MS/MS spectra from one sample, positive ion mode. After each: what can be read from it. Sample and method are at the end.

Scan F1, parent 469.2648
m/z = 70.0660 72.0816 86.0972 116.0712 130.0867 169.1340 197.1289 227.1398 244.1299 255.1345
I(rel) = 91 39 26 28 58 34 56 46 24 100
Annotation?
Ion formula probably C22H37N4O7+. Another ion of the same compound would help confirm this. Eluted at 437 s.

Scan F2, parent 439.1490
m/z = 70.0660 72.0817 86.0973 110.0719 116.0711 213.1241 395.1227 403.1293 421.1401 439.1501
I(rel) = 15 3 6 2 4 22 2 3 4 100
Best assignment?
Precursor loses H2O to 421.1401, 2 H2O to 403.1293. Small ions: 116.0711 C5H10NO2+, 110.0719 C5H8N3+, 86.0973 C5H12N+, 70.0660 C4H8N+. Often a marker: 86.0973 (leucine or isoleucine immonium), 70.0660 (proline immonium); isomers are possible. Candidate ion formulas, none certain: C18H24ClN6O5+ (80% of fragment height). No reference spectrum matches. Eluted at 439 s.

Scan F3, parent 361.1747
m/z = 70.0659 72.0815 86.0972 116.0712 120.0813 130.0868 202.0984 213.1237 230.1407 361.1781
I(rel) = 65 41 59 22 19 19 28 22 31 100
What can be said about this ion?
Small ions: 130.0868 C6H12NO2+, 120.0813 C8H10N+, 116.0712 C5H10NO2+, 86.0972 C5H12N+, 72.0815 C4H10N+, 70.0659 C4H8N+. Often a marker: 120.0813 (phenylalanine immonium), 86.0972 (leucine or isoleucine immonium), 70.0659 (proline immonium); isomers are possible. Formula: undetermined. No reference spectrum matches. Eluted at 439 s.

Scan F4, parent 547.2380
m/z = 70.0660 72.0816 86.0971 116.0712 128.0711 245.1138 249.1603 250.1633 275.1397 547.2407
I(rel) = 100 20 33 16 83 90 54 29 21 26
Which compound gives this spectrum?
Small ions: 128.0711 C6H10NO2+, 116.0712 C5H10NO2+, 86.0971 C5H12N+, 72.0816 C4H10N+, 70.0660 C4H8N+. Often a marker: 86.0971 (leucine or isoleucine immonium), 70.0660 (proline immonium); isomers are possible. Formula: undetermined. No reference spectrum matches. Eluted at 439 s.

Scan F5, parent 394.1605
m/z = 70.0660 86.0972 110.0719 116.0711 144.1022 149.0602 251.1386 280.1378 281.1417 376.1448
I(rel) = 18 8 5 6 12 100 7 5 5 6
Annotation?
Candidate ion formulas, none certain: C18H24N3O7+ (78% of fragment height). The first would be C18H23N3O7 as [M+H]+. If C18H24N3O7+: main product ions: 149.0602 C9H9O2+, 144.1022 C7H14NO2+, 86.0972 C5H12N+, 70.0660 C4H8N+. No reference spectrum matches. Eluted at 438 s.

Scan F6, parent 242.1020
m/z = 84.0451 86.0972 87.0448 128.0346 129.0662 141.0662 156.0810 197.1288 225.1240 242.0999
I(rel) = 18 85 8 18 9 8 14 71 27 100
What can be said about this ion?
Small ions: 156.0810 C11H10N+, 128.0346 C5H6NO3+, 87.0448 C4H7O2+, 86.0972 C5H12N+, 84.0451 C4H6NO+. Often a marker: 86.0972 (leucine or isoleucine immonium), 84.0451 (glutamate or glutamine fragment); isomers are possible. Formula: undetermined. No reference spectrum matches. Eluted at 436 s.

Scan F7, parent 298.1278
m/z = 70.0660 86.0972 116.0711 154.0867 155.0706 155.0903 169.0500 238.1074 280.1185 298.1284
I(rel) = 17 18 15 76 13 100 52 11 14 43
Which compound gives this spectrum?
Precursor loses H2O to 280.1185, C2H4O2 to 238.1074. Assigned ions: 169.0500 C8H9O4+, 154.0867 C8H12NO2+, 86.0972 C5H12N+, 70.0660 C4H8N+. Ion formula probably C14H20NO6+. Eluted at 437 s.

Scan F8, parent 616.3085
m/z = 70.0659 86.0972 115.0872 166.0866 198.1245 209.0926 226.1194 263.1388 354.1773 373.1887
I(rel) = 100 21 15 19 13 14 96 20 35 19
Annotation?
Fragments: 226.1194 C10H16N3O3+, 166.0866 C9H12NO2+, 86.0972 C5H12N+, 70.0659 C4H8N+. Tentatively NC(=O)CCC(NC(=O)C1CCCN1)C(=O)NC(CCC(N)=O)C(=O)N1CCCC1C(=O)NC(Cc1ccccc1)C(=O)O or a related isomer (C29H41N7O8, [M+H]+). Class: Polypeptides. Eluted at 437 s.

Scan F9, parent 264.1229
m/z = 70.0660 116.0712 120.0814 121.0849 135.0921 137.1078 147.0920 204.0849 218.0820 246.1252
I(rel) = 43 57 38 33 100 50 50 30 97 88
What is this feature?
Precursor loses C2H6O to 218.0820. Small ions: 147.0920 C9H11N2+, 135.0921 C8H11N2+, 120.0814 C8H10N+, 116.0712 C5H10NO2+, 70.0660 C4H8N+. Often a marker: 120.0814 (phenylalanine immonium), 70.0660 (proline immonium); isomers are possible. Formula: undetermined. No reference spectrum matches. Eluted at 440 s.

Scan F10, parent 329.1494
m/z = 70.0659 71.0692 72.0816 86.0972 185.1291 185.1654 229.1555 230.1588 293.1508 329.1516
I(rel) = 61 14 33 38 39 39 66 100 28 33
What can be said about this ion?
Ion formula probably C18H21N2O4+. Another ion of the same compound would help confirm this. Eluted at 438 s.

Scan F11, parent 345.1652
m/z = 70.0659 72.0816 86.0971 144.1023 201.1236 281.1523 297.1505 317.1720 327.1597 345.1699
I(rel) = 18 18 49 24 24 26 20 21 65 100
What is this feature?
Precursor loses CO to 317.1720. Small ions: 144.1023 C7H14NO2+, 86.0971 C5H12N+, 72.0816 C4H10N+, 70.0659 C4H8N+. Often a marker: 86.0971 (leucine or isoleucine immonium), 70.0659 (proline immonium); isomers are possible. Formula: undetermined. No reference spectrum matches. Eluted at 436 s.

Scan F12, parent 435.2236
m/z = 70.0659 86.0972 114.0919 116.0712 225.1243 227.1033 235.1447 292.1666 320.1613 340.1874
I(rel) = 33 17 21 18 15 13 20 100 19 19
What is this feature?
Small ions: 116.0712 C5H10NO2+, 114.0919 C6H12NO+, 86.0972 C5H12N+, 70.0659 C4H8N+. Often a marker: 86.0972 (leucine or isoleucine immonium), 70.0659 (proline immonium); isomers are possible. Candidate ion formulas, none certain: C21H31N4O6+ (93% of fragment height). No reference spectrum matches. Eluted at 436 s.

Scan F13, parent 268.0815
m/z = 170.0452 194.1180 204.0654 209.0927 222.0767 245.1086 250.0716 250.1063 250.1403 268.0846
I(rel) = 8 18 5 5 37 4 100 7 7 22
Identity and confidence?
Precursor loses H2O to 250.0716, CH2O2 to 222.0767. Fragments: 250.0716 C12H12NO5+, 222.0767 C11H12NO4+, 170.0452 C7H8NO4+. Likely formula C12H13NO6 ([M+H]+, ion C12H14NO6+). Eluted at 439 s.

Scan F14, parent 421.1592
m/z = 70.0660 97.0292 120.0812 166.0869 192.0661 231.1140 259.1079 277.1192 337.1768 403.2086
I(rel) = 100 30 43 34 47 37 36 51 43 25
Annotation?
Precursor loses C6H10O5 to 259.1079. Small ions: 120.0812 C8H10N+, 97.0292 C5H5O2+. Often a marker: 120.0812 (phenylalanine immonium); isomers are possible. Formula: undetermined. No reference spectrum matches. Eluted at 440 s.

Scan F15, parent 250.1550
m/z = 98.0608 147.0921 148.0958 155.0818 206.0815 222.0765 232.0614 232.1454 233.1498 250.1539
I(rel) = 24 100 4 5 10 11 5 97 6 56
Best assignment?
Precursor loses H2O to 232.1454. Candidate ion formulas, none certain: C13H20N3O2+ (59% of fragment height). The first would be C13H19N3O2 as [M+H]+. If C13H20N3O2+: peaks explained: 232.1454 C13H18N3O+, 147.0921 C9H11N2+, 98.0608 C5H8NO+. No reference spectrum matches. Eluted at 439 s.

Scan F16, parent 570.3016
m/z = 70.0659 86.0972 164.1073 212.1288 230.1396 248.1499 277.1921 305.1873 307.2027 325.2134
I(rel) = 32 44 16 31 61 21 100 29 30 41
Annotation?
Small ions: 164.1073 C10H14NO+, 86.0972 C5H12N+, 70.0659 C4H8N+. Often a marker: 86.0972 (leucine or isoleucine immonium), 70.0659 (proline immonium); isomers are possible. Formula: undetermined. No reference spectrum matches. Eluted at 437 s.

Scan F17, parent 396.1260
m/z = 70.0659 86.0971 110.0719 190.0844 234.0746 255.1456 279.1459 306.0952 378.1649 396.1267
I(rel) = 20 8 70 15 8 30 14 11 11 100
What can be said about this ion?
Precursor loses C6H10O5 to 234.0746. Small ions: 110.0719 C5H8N3+, 86.0971 C5H12N+, 70.0659 C4H8N+. Often a marker: 110.0719 (histidine immonium), 70.0659 (proline immonium); isomers are possible. Formula: undetermined. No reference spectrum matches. Eluted at 439 s.

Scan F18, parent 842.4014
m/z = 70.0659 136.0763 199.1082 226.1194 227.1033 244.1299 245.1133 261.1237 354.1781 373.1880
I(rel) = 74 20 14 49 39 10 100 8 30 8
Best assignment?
Small ions: 136.0763 C8H10NO+, 70.0659 C4H8N+. Often a marker: 136.0763 (tyrosine immonium), 70.0659 (proline immonium); isomers are possible. Formula: undetermined. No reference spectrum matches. Eluted at 438 s.

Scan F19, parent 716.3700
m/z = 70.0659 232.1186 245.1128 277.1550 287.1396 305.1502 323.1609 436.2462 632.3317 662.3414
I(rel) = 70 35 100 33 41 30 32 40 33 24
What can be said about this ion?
Precursor loses 3 H2O to 662.3414. Small ions: 70.0659 C4H8N+. Often a marker: 70.0659 (proline immonium); isomers are possible. Formula: undetermined. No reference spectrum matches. Eluted at 436 s.

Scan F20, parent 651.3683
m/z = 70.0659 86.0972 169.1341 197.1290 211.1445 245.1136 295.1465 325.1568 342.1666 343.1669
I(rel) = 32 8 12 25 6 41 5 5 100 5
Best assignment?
Small ions: 169.1341 C9H17N2O+, 86.0972 C5H12N+, 70.0659 C4H8N+. Often a marker: 70.0659 (proline immonium); isomers are possible. Candidate ion formulas, none certain: C29H52N6NaO9+ (97% of fragment height). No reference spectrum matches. Eluted at 439 s.

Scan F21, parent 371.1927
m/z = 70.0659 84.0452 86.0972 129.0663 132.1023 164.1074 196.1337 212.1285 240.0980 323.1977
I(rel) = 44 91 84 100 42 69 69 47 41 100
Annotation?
Small ions: 164.1074 C10H14NO+, 132.1023 C6H14NO2+, 129.0663 C5H9N2O2+, 86.0972 C5H12N+, 84.0452 C4H6NO+, 70.0659 C4H8N+. Often a marker: 86.0972 (leucine or isoleucine immonium), 84.0452 (glutamate or glutamine fragment), 70.0659 (proline immonium); isomers are possible. Formula: undetermined. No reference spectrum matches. Eluted at 438 s.

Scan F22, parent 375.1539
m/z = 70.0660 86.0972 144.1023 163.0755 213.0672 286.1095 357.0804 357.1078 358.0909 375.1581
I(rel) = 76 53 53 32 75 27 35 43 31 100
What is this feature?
Small ions: 144.1023 C7H14NO2+, 86.0972 C5H12N+, 70.0660 C4H8N+. Often a marker: 86.0972 (leucine or isoleucine immonium), 70.0660 (proline immonium); isomers are possible. Formula: undetermined. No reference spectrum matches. Eluted at 437 s.

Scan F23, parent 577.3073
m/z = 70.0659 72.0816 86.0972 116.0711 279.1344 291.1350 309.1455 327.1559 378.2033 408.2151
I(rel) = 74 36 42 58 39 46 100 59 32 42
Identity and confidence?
Small ions: 116.0711 C5H10NO2+, 86.0972 C5H12N+, 72.0816 C4H10N+, 70.0659 C4H8N+. Often a marker: 86.0972 (leucine or isoleucine immonium), 70.0659 (proline immonium); isomers are possible. Formula: undetermined. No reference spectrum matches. Eluted at 440 s.

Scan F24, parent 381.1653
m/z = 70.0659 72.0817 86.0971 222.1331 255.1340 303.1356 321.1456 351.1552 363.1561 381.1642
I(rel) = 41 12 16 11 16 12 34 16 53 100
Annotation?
Precursor loses H2O to 363.1561, C2H4O2 to 321.1456. Small ions: 86.0971 C5H12N+, 70.0659 C4H8N+. Often a marker: 86.0971 (leucine or isoleucine immonium), 70.0659 (proline immonium); isomers are possible. Formula: undetermined. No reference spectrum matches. Eluted at 436 s.

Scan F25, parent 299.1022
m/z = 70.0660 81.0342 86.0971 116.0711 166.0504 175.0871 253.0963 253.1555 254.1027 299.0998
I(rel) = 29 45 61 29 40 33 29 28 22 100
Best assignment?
Candidate ion formulas, none certain: C16H15N2O4+ (62% of fragment height). The first would be C16H14N2O4 as [M+H]+. If C16H15N2O4+: assigned ions: 175.0871 C10H11N2O+, 166.0504 C8H8NO3+, 81.0342 C5H5O+, 70.0660 C4H8N+. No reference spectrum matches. Eluted at 438 s.

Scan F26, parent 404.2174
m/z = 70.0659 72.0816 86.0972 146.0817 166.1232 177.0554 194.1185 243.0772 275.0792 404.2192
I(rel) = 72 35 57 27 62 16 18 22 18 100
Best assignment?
Ion formula probably C21H30N3O5+. A better scan would help confirm this. Eluted at 437 s.

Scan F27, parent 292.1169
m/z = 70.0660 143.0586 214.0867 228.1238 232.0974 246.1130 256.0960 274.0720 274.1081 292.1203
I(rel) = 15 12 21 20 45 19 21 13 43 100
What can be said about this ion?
Precursor loses H2O to 274.1081, 2 H2O to 256.0960, CH2O2 to 246.1130, C2H4O2 to 232.0974. Ion formula probably C15H18NO5+. A better scan would help confirm this. Eluted at 438 s.

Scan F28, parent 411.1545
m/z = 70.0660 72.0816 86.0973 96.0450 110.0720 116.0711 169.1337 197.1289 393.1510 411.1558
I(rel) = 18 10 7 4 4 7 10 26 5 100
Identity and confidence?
Small ions: 116.0711 C5H10NO2+, 110.0720 C5H8N3+, 96.0450 C5H6NO+, 86.0973 C5H12N+, 72.0816 C4H10N+. Often a marker: 110.0720 (histidine immonium), 86.0973 (leucine or isoleucine immonium); isomers are possible. Formula: undetermined. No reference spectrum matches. Eluted at 437 s.

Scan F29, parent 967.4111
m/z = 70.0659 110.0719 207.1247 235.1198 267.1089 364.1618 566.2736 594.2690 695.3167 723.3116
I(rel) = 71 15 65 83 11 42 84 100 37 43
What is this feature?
Small ions: 110.0719 C5H8N3+, 70.0659 C4H8N+. Often a marker: 110.0719 (histidine immonium), 70.0659 (proline immonium); isomers are possible. Formula: undetermined. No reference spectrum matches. Eluted at 438 s.

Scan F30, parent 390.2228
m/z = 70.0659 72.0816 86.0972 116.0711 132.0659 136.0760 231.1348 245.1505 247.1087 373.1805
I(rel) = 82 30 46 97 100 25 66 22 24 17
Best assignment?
Small ions: 136.0760 C8H10NO+, 132.0659 C5H10NO3+, 116.0711 C5H10NO2+, 86.0972 C5H12N+, 72.0816 C4H10N+, 70.0659 C4H8N+. Often a marker: 136.0760 (tyrosine immonium), 86.0972 (leucine or isoleucine immonium), 70.0659 (proline immonium); isomers are possible. Candidate ion formulas, none certain: C17H32N3O7+ (85% of fragment height). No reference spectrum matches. Eluted at 438 s.

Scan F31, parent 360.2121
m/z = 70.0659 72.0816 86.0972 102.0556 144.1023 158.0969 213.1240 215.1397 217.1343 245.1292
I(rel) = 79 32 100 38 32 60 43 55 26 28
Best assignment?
Ion formula probably C16H30N3O6+. A better scan would help confirm this. Eluted at 437 s.
Possible structures for C16H29N3O6 [M+H]+ (probability): 0.09 Ile-Glu-Val, CCC(C)C(N)C(=O)NC(CCC(=O)O)C(=O)NC(C(=O)O)C(C)C | 0.07 Leu-Glu-Val, CC(C)CC(N)C(=O)NC(CCC(=O)O)C(=O)NC(C(=O)O)C(C)C | 0.04 Val-Glu-Ile, CCC(C)C(NC(=O)C(CCC(=O)O)NC(=O)C(N)C(C)C)C(=O)O | 0.03 Glu-Ile-Val, CCC(C)C(NC(=O)C(N)CCC(=O)O)C(=O)NC(C(=O)O)C(C)C | 0.77 something else

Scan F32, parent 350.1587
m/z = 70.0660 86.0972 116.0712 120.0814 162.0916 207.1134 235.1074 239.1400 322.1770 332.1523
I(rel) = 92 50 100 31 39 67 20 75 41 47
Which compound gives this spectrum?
Small ions: 162.0916 C10H12NO+, 120.0814 C8H10N+, 116.0712 C5H10NO2+, 86.0972 C5H12N+. Often a marker: 120.0814 (phenylalanine immonium), 86.0972 (leucine or isoleucine immonium); isomers are possible. Formula: undetermined. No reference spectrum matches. Eluted at 437 s.

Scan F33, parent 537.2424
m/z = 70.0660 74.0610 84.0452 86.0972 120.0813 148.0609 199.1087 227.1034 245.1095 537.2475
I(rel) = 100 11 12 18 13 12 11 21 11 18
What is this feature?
Small ions: 148.0609 C5H10NO4+, 120.0813 C8H10N+, 86.0972 C5H12N+, 84.0452 C4H6NO+. Often a marker: 86.0972 (leucine or isoleucine immonium); isomers are possible. Formula: undetermined. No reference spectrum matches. Eluted at 439 s.

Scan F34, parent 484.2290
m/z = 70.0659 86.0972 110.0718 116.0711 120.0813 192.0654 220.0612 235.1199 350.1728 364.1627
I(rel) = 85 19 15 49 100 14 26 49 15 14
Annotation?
Assigned ions: 350.1728 C17H24N3O5+, 220.0612 C11H10NO4+, 120.0813 C8H10N+, 116.0711 C5H10NO2+, 86.0972 C5H12N+, 70.0659 C4H8N+. Ion formula probably C22H34N3O9+. Eluted at 437 s.

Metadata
Source given for the study: cereal vinegar sediment (food)
MS platform: Q Exactive HF-X
Method: positive mode, HSS T3, Q Exactive HF-X
Material: cereal vinegar sediment
Extract: 80% methanol
Title: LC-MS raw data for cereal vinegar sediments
